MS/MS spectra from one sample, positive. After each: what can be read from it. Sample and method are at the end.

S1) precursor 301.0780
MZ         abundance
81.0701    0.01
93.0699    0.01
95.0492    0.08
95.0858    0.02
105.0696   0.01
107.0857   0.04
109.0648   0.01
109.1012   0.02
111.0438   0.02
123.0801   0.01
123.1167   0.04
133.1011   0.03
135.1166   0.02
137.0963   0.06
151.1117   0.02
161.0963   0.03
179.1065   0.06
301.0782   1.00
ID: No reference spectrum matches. No confident formula. Small ions: 137.0963 C9H13O+, 123.0801 C8H11O+, 111.0438 C6H7O2+, 109.0648 C7H9O+, 107.0857 C8H11+, 105.0696 C8H9+, 95.0858 C7H11+, 95.0492 C6H7O+, 93.0699 C7H9+, 81.0701 C6H9+. Eluted at 216 s.

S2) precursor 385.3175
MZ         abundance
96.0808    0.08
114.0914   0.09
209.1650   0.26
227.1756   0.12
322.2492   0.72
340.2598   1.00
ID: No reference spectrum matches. Ranked ion formulas (unconfirmed): C20H41N4O3+ 0.80. Top candidate: [M+H]+ of C20H40N4O3. If C20H41N4O3+: fragments: 340.2598 C18H34N3O3+, 322.2492 C18H32N3O2+, 227.1756 C12H23N2O2+, 209.1650 C12H21N2O+, 114.0914 C6H12NO+, 96.0808 C6H10N+. Mass differences fit C2H7N to 340.2598. Eluted at 226 s.

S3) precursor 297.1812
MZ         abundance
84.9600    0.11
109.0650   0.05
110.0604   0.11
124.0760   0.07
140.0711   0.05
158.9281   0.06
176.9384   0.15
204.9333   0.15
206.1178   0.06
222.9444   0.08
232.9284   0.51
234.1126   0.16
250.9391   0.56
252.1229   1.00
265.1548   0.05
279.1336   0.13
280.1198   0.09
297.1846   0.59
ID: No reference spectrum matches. No confident formula. Mass differences fit C2H7N to 252.1229. Small ions: 124.0760 C7H10NO+, 110.0604 C6H8NO+. Eluted at 223 s.

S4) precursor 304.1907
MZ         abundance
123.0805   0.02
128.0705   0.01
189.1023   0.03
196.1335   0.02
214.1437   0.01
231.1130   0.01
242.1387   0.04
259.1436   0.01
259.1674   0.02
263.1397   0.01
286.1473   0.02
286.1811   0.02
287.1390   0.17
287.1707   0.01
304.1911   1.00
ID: Tentative composition C18H26NO3+. This ion alone may not settle the call. Eluted at 214 s.

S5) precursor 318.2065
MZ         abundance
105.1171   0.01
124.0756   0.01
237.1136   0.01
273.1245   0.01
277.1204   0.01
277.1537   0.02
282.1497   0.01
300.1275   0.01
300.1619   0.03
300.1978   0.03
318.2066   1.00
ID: Tentative composition C19H28NO3+. Eluted at 216 s.

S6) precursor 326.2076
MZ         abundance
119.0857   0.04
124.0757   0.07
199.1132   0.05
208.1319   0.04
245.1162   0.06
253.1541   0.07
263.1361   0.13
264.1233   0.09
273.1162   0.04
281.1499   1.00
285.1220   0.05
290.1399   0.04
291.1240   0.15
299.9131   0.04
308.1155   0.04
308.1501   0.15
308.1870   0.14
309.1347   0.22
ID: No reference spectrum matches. No confident formula. Mass differences fit C2H7N to 281.1499. Small ions: 124.0757 C7H10NO+. Eluted at 220 s.

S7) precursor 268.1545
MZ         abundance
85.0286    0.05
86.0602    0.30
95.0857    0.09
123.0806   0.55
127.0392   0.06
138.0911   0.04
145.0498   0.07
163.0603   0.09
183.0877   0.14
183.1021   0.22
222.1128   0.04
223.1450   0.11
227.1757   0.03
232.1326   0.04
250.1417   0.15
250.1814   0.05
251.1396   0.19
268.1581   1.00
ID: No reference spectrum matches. Ranked ion formulas (unconfirmed): C14H22NO4+ 0.90. Top candidate: [M+H]+ of C14H21NO4. If C14H22NO4+: peaks explained: 232.1326 C14H18NO2+, 222.1128 C12H16NO3+, 183.1021 C10H15O3+, 145.0498 C6H9O4+, 138.0911 C8H12NO+, 127.0392 C6H7O3+, 123.0806 C8H11O+, 95.0857 C7H11+, 86.0602 C4H8NO+, 85.0286 C4H5O2+. Eluted at 225 s.

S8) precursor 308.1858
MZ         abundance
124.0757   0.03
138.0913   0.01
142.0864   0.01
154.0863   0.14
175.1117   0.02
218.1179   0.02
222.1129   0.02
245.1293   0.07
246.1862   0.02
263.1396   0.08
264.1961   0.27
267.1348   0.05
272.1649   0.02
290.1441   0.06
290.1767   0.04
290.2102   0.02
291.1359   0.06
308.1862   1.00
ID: Tentative composition C17H26NO4+. Confidence 0.88. Eluted at 229 s.
Peaks:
- 124.0757 C7H10NO+
- 138.0913 C8H12NO+
- 142.0864 C7H12NO2+
- 154.0863 C8H12NO2+
- 175.1117 C12H15O+
- 218.1179 C13H16NO2+
- 222.1129 C12H16NO3+
- 246.1862 C16H24NO+
- 264.1961 C16H26NO2+
- 272.1649 C17H22NO2+
- 308.1862 C17H26NO4+ (precursor)

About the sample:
Source given for the study: environmental samples
Mass spectrometer: Q Exactive
Material: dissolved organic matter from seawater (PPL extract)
Extract: solid phase extraction (PPL), methanol
Method: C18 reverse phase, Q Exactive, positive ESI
Title: Lab ETNP 2017 and 2018
